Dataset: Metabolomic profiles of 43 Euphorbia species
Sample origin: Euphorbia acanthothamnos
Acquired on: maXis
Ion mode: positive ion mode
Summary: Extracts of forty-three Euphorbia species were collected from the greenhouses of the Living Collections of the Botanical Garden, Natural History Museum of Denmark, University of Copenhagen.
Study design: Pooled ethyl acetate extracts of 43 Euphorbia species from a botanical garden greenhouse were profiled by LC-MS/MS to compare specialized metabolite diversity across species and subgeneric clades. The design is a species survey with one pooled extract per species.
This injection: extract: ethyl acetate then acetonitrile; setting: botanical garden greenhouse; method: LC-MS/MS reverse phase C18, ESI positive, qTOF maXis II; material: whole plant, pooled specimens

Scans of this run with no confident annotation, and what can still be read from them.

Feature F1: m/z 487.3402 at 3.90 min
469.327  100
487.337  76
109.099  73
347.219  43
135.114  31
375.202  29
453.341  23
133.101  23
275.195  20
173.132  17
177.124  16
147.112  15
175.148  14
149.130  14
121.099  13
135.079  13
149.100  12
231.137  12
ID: Ion formula C30H47O5+; adduct and structure open.

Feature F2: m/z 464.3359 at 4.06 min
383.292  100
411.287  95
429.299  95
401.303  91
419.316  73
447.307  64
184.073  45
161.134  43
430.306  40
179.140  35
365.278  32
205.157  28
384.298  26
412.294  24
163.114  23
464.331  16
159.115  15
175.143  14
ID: Neutral losses: NH3 to 447.307. Ranked ion formulas (unconfirmed): C27H46NO5+ 0.81. Under C27H46NO5+: assigned ions: 447.307 C27H43O5+, 429.299 C27H41O4+, 411.287 C27H39O3+, 401.303 C26H41O3+, 383.292 C26H39O2+, 205.157 C14H21O+.

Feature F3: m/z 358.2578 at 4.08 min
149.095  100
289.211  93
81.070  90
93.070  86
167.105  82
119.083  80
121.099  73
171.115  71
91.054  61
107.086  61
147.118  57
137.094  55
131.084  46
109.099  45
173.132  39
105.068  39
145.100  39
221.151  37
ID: Ion formula probably C19H36NO5+.

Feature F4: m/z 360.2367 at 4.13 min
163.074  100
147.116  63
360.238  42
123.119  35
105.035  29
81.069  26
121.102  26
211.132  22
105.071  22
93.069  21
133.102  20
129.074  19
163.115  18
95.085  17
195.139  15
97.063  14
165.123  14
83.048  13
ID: Ion formula probably C18H34NO6+. This spectrum alone may not be enough to confirm it.
Candidates for C18H33NO6 [M+H]+, with the chance of each: COC(=O)CCC(=O)OCCOCCN1C(C)(C)CC(O)CC1(C)C (in silico), p=0.07; COC(=O)CCC(=O)OC1CC(C)(C)N(OCC(C)(C)O)C(C)(C)C1, p=0.04; other, p=0.89
Peak formulas, by exact mass: 360.238 precursor; 211.132 C12H19O3+ (loss of C6H15NO3); 163.074 C10H11O2+ (loss of C8H23NO4); 147.116 C11H15+; 97.063 C6H9O+; 95.085 C7H11+; 93.069 C7H9+; 83.048 C5H7O+; 81.069 C6H9+

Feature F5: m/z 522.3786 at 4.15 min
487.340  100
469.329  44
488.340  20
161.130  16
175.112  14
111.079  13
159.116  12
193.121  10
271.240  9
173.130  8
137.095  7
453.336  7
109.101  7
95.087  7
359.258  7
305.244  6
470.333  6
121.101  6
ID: Ion formula probably C30H52NO6+. This ion alone may not settle the call.
Peak formulas, by exact mass: 487.340 C30H47O5+ (loss of H2O + NH3); 469.329 C30H45O4+ (loss of 2 H2O + NH3); 271.240 C20H31+; 193.121 C12H17O2+; 175.112 C12H15O+; 173.130 C13H17+; 159.116 C12H15+; 137.095 C9H13O+; 111.079 C7H11O+; 109.101 C8H13+

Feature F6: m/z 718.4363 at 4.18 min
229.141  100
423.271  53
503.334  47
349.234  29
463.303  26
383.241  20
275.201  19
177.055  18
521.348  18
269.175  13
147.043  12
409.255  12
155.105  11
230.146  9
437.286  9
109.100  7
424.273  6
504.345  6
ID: C36H64NO13+; most likely C36H60O13 as [M+NH4]+. No structure assigned.
Peak formulas, by exact mass: 521.348 C33H47NO4+•; 463.303 C27H43O6+; 437.286 C25H41O6+; 423.271 C24H39O6+; 409.255 C23H37O6+; 383.241 C21H35O6+; 349.234 C21H33O4+; 269.175 C18H23NO+•; 229.141 C12H21O4+; 155.105 C9H15O2+; 147.043 C9H7O2+; 109.100 C8H13+

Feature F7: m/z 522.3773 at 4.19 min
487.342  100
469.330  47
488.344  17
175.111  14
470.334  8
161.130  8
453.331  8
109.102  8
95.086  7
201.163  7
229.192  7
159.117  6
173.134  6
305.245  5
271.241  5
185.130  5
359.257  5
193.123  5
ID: Ion formula probably C30H52NO6+. This ion alone may not settle the call.

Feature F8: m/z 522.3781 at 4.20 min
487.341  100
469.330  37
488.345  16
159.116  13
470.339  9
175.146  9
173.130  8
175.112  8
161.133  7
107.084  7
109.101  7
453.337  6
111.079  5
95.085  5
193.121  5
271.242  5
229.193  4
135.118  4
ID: Ion formula probably C30H52NO6+. This ion alone may not settle the call.

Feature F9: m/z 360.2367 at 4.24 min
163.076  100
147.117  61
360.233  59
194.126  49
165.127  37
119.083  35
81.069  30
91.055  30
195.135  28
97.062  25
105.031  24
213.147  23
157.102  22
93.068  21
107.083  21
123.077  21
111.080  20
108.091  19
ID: Low-mass fragments fit 165.127 C11H17O+, 147.117 C11H15+, 111.080 C7H11O+.

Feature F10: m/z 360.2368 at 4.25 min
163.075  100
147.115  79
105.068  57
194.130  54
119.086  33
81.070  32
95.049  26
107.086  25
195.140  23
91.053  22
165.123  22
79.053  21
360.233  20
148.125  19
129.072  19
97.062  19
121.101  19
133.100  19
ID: Ion formula probably C18H34NO6+.
Peak formulas, by exact mass: 360.233 precursor; 194.130 C12H18O2+•; 163.075 C10H11O2+ (loss of C8H23NO4); 148.125 C11H16+•; 147.115 C11H15+; 133.100 C10H13+; 95.049 C6H7O+; 91.053 C7H7+; 81.070 C6H9+; 79.053 C6H7+

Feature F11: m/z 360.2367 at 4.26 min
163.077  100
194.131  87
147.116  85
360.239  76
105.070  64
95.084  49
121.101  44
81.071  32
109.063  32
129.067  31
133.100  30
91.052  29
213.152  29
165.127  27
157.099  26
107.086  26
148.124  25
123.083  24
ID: Low-mass fragments fit 147.116 C11H15+, 133.100 C10H13+, 105.070 C8H9+, 95.084 C7H11+.

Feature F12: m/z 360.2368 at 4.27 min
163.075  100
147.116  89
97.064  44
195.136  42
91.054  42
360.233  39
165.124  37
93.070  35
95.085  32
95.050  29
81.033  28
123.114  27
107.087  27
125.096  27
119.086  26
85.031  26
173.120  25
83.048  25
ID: Ion formula probably C18H34NO6+.
Peak formulas, by exact mass: 360.233 precursor; 195.136 C12H19O2+ (loss of C6H15NO4); 163.075 C10H11O2+ (loss of C8H23NO4); 147.116 C11H15+; 125.096 C8H13O+; 119.086 C9H11+; 97.064 C6H9O+; 95.085 C7H11+; 95.050 C6H7O+; 93.070 C7H9+; 91.054 C7H7+; 83.048 C5H7O+; 81.033 C5H5O+

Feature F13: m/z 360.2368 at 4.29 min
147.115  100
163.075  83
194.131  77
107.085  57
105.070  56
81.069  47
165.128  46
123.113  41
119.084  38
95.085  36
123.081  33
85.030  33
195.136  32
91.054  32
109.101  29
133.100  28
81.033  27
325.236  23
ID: Ion formula probably C18H34NO6+.
Peak formulas, by exact mass: 163.075 C10H11O2+ (loss of C8H23NO4); 147.115 C11H15+; 133.100 C10H13+; 123.081 C8H11O+; 119.084 C9H11+; 109.101 C8H13+; 107.085 C8H11+; 105.070 C8H9+; 95.085 C7H11+; 91.054 C7H7+; 81.069 C6H9+; 81.033 C5H5O+

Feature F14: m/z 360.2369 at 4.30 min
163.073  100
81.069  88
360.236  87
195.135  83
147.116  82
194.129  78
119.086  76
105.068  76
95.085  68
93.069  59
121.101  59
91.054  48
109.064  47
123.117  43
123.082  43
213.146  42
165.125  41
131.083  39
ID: Low-mass fragments fit 147.116 C11H15+, 123.117 C9H15+, 109.064 C7H9O+, 95.085 C7H11+, 93.069 C7H9+, 91.054 C7H7+, 81.069 C6H9+.

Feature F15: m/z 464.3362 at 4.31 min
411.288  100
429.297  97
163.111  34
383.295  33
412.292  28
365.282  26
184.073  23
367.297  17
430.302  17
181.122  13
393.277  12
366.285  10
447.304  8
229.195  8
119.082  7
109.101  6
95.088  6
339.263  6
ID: C27H46NO5+; most likely C27H42O5 as [M+NH4]+. No structure assigned.
Peak formulas, by exact mass: 429.297 C27H41O4+ (loss of H2O + NH3); 411.288 C27H39O3+ (loss of 2 H2O + NH3); 393.277 C27H37O2+ (loss of H9NO3); 367.297 C26H39O+ (loss of CH7NO4); 365.282 C26H37O+ (loss of CH9NO4); 181.122 C11H17O2+; 163.111 C11H15O+; 109.101 C8H13+

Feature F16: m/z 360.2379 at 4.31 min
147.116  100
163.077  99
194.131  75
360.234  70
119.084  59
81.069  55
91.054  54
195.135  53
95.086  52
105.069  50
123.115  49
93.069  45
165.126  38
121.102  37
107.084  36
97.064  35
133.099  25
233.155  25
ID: Ion formula probably C18H34NO6+.

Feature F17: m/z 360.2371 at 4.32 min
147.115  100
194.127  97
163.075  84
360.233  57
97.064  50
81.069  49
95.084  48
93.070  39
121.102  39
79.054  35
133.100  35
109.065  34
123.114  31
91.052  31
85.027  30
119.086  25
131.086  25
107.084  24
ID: Low-mass fragments fit 133.100 C10H13+, 97.064 C6H9O+, 93.070 C7H9+, 81.069 C6H9+.

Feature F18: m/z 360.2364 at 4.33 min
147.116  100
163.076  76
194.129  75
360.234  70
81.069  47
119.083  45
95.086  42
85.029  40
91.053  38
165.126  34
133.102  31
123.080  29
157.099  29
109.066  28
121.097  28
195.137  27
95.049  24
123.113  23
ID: Low-mass fragments fit 147.116 C11H15+, 123.080 C8H11O+, 95.086 C7H11+, 95.049 C6H7O+, 91.053 C7H7+, 85.029 C4H5O2+, 81.069 C6H9+.

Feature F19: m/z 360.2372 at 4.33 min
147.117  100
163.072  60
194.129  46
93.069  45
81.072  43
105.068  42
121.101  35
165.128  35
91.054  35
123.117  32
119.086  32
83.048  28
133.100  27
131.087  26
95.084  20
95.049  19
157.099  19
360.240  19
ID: Low-mass fragments fit 133.100 C10H13+, 95.084 C7H11+, 93.069 C7H9+.

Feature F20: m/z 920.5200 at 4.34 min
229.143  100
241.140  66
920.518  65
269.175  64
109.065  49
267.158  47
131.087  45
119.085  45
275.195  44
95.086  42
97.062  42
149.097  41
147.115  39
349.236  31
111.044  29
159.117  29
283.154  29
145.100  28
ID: Ion formula probably C45H78NO18+.

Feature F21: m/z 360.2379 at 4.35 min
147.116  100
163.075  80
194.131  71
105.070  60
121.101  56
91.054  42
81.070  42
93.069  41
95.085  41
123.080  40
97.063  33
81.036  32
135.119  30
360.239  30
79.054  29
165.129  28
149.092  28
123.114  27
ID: Ion formula probably C18H34NO6+.
Peak formulas, by exact mass: 360.239 precursor; 163.075 C10H11O2+ (loss of C8H23NO4); 147.116 C11H15+; 123.080 C8H11O+; 105.070 C8H9+; 97.063 C6H9O+; 95.085 C7H11+; 93.069 C7H9+; 91.054 C7H7+; 81.070 C6H9+; 79.054 C6H7+

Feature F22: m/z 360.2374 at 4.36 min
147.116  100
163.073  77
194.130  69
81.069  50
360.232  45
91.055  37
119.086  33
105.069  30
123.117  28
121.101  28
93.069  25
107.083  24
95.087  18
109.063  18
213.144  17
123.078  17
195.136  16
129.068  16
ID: Low-mass fragments fit 147.116 C11H15+, 129.068 C10H9+, 123.117 C9H15+, 105.069 C8H9+, 93.069 C7H9+, 81.069 C6H9+.

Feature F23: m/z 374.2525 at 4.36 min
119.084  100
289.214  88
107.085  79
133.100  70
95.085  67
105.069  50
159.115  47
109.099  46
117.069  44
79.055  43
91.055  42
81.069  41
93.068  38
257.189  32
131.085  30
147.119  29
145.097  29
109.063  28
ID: C19H36NO6+; most likely C19H32O6 as [M+NH4]+. No structure assigned.

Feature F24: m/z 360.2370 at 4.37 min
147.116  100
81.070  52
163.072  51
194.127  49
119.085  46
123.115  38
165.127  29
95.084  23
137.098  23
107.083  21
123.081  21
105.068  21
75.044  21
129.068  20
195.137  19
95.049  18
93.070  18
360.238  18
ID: Ion formula probably C18H34NO6+.
Peak formulas, by exact mass: 360.238 precursor; 195.137 C12H19O2+ (loss of C6H15NO4); 165.127 C11H17O+ (loss of C7H17NO5); 147.116 C11H15+; 129.068 C10H9+; 119.085 C9H11+; 95.084 C7H11+; 95.049 C6H7O+; 93.070 C7H9+; 81.070 C6H9+; 75.044 C3H7O2+

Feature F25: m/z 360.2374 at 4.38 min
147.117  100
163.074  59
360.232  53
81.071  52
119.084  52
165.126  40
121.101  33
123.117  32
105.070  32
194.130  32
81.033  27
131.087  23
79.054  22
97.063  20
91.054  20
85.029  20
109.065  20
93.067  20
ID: Low-mass fragments fit 165.126 C11H17O+, 91.054 C7H7+, 81.033 C5H5O+, 79.054 C6H7+.
